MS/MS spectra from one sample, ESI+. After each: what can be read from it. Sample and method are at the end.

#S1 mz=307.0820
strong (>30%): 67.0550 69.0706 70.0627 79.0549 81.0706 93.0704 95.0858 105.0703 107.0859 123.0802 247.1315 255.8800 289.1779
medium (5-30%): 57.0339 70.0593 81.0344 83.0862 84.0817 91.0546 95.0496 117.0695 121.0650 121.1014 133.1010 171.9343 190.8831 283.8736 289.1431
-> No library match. Formula: undetermined. Fragments with one fitting formula: 121.1014 C9H13+, 107.0859 C8H11+, 105.0703 C8H9+, 95.0858 C7H11+, 93.0704 C7H9+, 91.0546 C7H7+, 84.0817 C5H10N+, 83.0862 C6H11+, 81.0706 C6H9+, 79.0549 C6H7+, 69.0706 C5H9+, 67.0550 C5H7+, 57.0339 C3H5O+. Possible markers: 91.0546 (benzyl or tropylium), 84.0817 (lysine or pipecolate immonium). Eluted at 4.6 min.

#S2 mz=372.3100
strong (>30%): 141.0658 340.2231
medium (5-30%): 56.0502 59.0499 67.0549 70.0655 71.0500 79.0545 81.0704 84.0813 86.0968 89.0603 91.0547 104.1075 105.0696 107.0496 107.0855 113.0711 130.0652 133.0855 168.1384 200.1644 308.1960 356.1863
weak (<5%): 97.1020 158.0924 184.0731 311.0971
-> Tentative composition C21H42NO4+. A better scan would help confirm this. Eluted at 4.6 min.

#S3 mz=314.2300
strong (>30%): 85.0289 [C4H5O2+] 314.2327 [C17H32NO4+ (precursor)]
medium (5-30%): 55.0550 [C4H7+] 55.9352 60.0813 [C3H10N+] 67.0548 [C5H7+] 69.0704 [C5H9+] 70.0662 [C4H8N+] 79.0546 [C6H7+] 81.0704 [C6H9+] 84.0812 [C5H10N+] 84.9606 86.0965 [C5H12N+] 89.0891 91.0545 [C7H7+] 93.0701 [C7H9+] 97.0653 [C6H9O+] 101.9637 109.1016 [C8H13+] 117.0709 [C9H9+] 222.1847 [C14H24NO+] 229.0748 247.0858 250.9030 268.1903 [C15H26NO3+] 270.0996 274.2872 296.1863
-> Tentative composition C17H32NO4+. Confidence 0.76. Eluted at 4.6 min.

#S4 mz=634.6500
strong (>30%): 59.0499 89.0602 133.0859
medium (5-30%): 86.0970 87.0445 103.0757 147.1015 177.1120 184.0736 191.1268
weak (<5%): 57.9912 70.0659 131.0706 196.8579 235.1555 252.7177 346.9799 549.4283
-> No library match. Formula: undetermined. Fragments with one fitting formula: 89.0602 C4H9O2+, 87.0445 C4H7O2+, 86.0970 C5H12N+, 59.0499 C3H7O+. Possible markers: 89.0602 (polyethylene glycol unit). Eluted at 4.6 min.

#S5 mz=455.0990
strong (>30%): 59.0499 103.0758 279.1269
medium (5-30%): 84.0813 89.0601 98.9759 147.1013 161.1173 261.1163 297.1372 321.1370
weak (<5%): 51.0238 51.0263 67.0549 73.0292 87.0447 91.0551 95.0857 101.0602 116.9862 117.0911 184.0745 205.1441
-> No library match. Formula: undetermined. Fragments with one fitting formula: 89.0601 C4H9O2+, 84.0813 C5H10N+, 59.0499 C3H7O+. Possible markers: 89.0601 (polyethylene glycol unit). Eluted at 4.6 min.

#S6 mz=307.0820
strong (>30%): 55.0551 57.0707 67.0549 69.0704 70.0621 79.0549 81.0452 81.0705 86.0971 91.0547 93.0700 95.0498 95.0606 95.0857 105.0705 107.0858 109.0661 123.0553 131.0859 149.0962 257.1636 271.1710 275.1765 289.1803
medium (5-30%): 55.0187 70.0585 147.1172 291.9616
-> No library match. Formula: undetermined. Fragments with one fitting formula: 147.1172 C11H15+, 131.0859 C10H11+, 109.0661 C7H9O+, 107.0858 C8H11+, 105.0705 C8H9+, 95.0857 C7H11+, 95.0606 C5H7N2+, 93.0700 C7H9+, 91.0547 C7H7+, 86.0971 C5H12N+, 81.0705 C6H9+, 81.0452 C4H5N2+, 79.0549 C6H7+, 69.0704 C5H9+, 67.0549 C5H7+, 57.0707 C4H9+, 55.0551 C4H7+, 55.0187 C3H3O+. Possible markers: 91.0547 (benzyl or tropylium), 86.0971 (leucine or isoleucine immonium). Eluted at 4.6 min.

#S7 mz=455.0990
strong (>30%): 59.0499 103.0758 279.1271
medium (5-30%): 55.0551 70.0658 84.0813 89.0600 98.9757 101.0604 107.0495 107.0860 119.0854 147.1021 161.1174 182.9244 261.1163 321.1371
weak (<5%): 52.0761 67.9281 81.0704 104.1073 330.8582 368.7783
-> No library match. Formula: undetermined. Fragments with one fitting formula: 107.0860 C8H11+, 89.0600 C4H9O2+, 84.0813 C5H10N+, 70.0658 C4H8N+, 59.0499 C3H7O+, 55.0551 C4H7+. Possible markers: 89.0600 (polyethylene glycol unit), 84.0813 (lysine or pipecolate immonium). Eluted at 4.6 min.

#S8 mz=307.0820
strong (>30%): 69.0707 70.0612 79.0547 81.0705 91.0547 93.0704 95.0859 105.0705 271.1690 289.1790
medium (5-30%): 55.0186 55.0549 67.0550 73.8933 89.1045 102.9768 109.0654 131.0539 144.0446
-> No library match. Formula: undetermined. Fragments with one fitting formula: 105.0705 C8H9+, 95.0859 C7H11+, 93.0704 C7H9+, 91.0547 C7H7+, 81.0705 C6H9+, 79.0547 C6H7+, 69.0707 C5H9+, 67.0550 C5H7+, 55.0549 C4H7+, 55.0186 C3H3O+. Possible markers: 91.0547 (benzyl or tropylium). Eluted at 4.6 min.

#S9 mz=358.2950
strong (>30%): 86.0969 [C5H12N+] 130.0654 [C9H8N+] 137.0460 139.1116 [C9H15O+] 158.0602 340.2123
medium (5-30%): 55.0551 [C4H7+] 67.0552 [C5H7+] 69.0707 [C5H9+] 79.0549 [C6H7+] 81.0341 [C5H5O+] 81.0705 [C6H9+] 83.0498 [C5H7O+] 91.0546 [C7H7+] 93.0703 [C7H9+] 95.0861 [C7H11+] 104.1074 [C5H14NO+] 107.0495 [C7H7O+] 132.1021 [C6H14NO2+] 145.1010 [C11H13+] 146.0602 157.0759 163.1119 [C11H15O+] 173.0959 [C12H13O+] 175.0867 203.0824 221.0915 294.2069
-> Tentative composition C20H40NO4+. A better scan would help confirm this. Confidence 0.85. Eluted at 4.6 min.

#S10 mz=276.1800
strong (>30%): 176.1433 [C12H18N+]
medium (5-30%): 59.0498 [C3H7O+] 70.0298 [C3H4NO+] 118.0653 [C8H8N+] 119.0731
weak (<5%): 54.9597 55.0550 56.9656 67.0547 71.0862 79.0547 91.0545 117.9575 120.0807 132.0812 163.1122 181.1216 199.1320
-> Tentative composition C13H26NO5+. A better scan would help confirm this. Confidence 0.80. Eluted at 4.6 min.

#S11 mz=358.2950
strong (>30%): 86.0970 [C5H12N+] 340.2124
medium (5-30%): 67.0550 [C5H7+] 69.0706 [C5H9+] 79.0549 [C6H7+] 81.0341 [C5H5O+] 81.0705 [C6H9+] 83.0500 [C5H7O+] 91.0548 [C7H7+] 93.0702 [C7H9+] 95.0496 [C6H7O+] 97.0651 [C6H9O+] 107.0495 [C7H7O+] 107.0862 [C8H11+] 121.1016 [C9H13+] 130.0655 [C9H8N+] 132.1019 [C6H14NO2+] 135.1172 [C10H15+] 139.1115 [C9H15O+] 145.1013 [C11H13+] 155.0856 [C12H11+] 158.0607 163.1119 [C11H15O+] 173.0961 [C12H13O+] 188.0698 191.1068 [C12H15O2+] 203.0818 294.2072
-> Tentative composition C20H40NO4+. A better scan would help confirm this. Confidence 0.89. Eluted at 4.6 min.

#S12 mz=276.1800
strong (>30%): 176.1433 [C12H18N+]
medium (5-30%): 70.0290 [C3H4NO+] 70.0329 118.0653 [C8H8N+] 119.0732
weak (<5%): 56.9655 57.0705 [C4H9+] 59.0499 [C3H7O+] 67.0549 [C5H7+] 97.0653 109.9160 130.0634 180.8878 253.0539
-> Tentative composition C13H26NO5+. A better scan would help confirm this. Confidence 0.82. Eluted at 4.6 min.

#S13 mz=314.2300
strong (>30%): 70.0657 [C4H8N+] 85.0290 [C4H5O2+] 314.2327 [C17H32NO4+ (precursor)]
medium (5-30%): 55.9351 56.9656 67.0549 [C5H7+] 69.0706 [C5H9+] 79.0547 [C6H7+] 81.0704 [C6H9+] 84.0815 [C5H10N+] 90.9478 91.0546 [C7H7+] 95.9184 103.0547 [C8H7+] 107.0493 [C7H7O+] 113.1180 116.1324 268.1890 [C15H26NO3+]
-> Tentative composition C17H32NO4+. Confidence 0.74. Eluted at 4.6 min.

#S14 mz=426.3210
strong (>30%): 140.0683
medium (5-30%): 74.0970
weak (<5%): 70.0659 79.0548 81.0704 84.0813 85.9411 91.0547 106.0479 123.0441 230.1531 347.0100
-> Tentative composition C24H44NO5+. A better scan would help confirm this. Some main peaks are unassigned, so the spectrum may be mixed. Eluted at 4.6 min.

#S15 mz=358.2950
strong (>30%): 79.0548 [C6H7+] 81.0704 [C6H9+] 86.0969 [C5H12N+] 132.1021 [C6H14NO2+] 340.2125
medium (5-30%): 55.0552 [C4H7+] 67.0549 [C5H7+] 69.0706 [C5H9+] 81.0339 [C5H5O+] 83.0496 [C5H7O+] 91.0546 [C7H7+] 93.0709 [C7H9+] 95.0495 [C6H7O+] 95.0859 [C7H11+] 105.0704 [C8H9+] 107.0494 [C7H7O+] 119.0857 [C9H11+] 121.1010 [C9H13+] 139.1118 [C9H15O+] 145.1013 [C11H13+] 155.0859 [C12H11+] 158.0599 163.1118 [C11H15O+] 173.0959 [C12H13O+] 184.0743 191.1066 [C12H15O2+] 203.0816 227.1278
-> Tentative composition C20H40NO4+. A better scan would help confirm this. Confidence 0.88. Eluted at 4.7 min.

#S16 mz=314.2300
strong (>30%): 79.0548 [C6H7+] 85.0289 [C4H5O2+] 103.0545 [C8H7+] 107.0494 [C7H7O+] 131.0491 [C9H7O+] 166.1226 [C10H16NO+] 314.2316 [C17H32NO4+ (precursor)]
medium (5-30%): 55.0549 [C4H7+] 67.0550 [C5H7+] 69.0705 [C5H9+] 70.0657 [C4H8N+] 81.0705 [C6H9+] 91.0547 [C7H7+] 93.0704 [C7H9+] 95.0861 [C7H11+] 105.0703 [C8H9+] 116.0705 [C5H10NO2+] 212.1998 [C13H26NO+] 255.1601 [C14H23O4+] 268.1913 [C15H26NO3+]
weak (<5%): 57.0707 60.0815 [C3H10N+] 84.0811 [C5H10N+] 109.0524 119.0860 [C9H11+] 121.0645 137.0963 144.0814 [C10H10N+]
-> Tentative composition C17H32NO4+. A better scan would help confirm this. Confidence 0.79. Eluted at 4.7 min.

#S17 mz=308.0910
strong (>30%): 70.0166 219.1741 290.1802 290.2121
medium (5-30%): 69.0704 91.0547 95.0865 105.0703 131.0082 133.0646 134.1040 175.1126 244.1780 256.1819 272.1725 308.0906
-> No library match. Formula: undetermined. Fragments with one fitting formula: 105.0703 C8H9+, 95.0865 C7H11+, 91.0547 C7H7+, 69.0704 C5H9+. Possible markers: 91.0547 (benzyl or tropylium). Eluted at 4.7 min.

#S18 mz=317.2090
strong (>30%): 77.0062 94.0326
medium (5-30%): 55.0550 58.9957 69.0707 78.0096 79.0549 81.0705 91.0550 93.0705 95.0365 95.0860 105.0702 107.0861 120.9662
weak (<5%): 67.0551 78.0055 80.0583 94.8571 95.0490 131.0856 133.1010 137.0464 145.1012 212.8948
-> Tentative composition C20H29O3+. A better scan would help confirm this. Some main peaks are unassigned, so the spectrum may be mixed. Eluted at 4.7 min.

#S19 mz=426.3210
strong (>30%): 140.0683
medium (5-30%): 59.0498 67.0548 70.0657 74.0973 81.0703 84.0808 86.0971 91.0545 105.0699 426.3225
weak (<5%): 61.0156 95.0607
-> Tentative composition C24H44NO5+. A better scan would help confirm this. Some main peaks are unassigned, so the spectrum may be mixed. Eluted at 4.7 min.

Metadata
Organism or sample type: Papio
Mass spectrometer: Q Exactive
Study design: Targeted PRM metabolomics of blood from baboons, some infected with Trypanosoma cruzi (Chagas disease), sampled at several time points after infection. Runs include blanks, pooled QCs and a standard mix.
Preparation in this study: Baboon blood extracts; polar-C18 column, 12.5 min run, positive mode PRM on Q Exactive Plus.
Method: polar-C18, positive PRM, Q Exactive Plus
Material: blood
Data set: Massive UTEP BB Pos PRM 04192019
MassIVE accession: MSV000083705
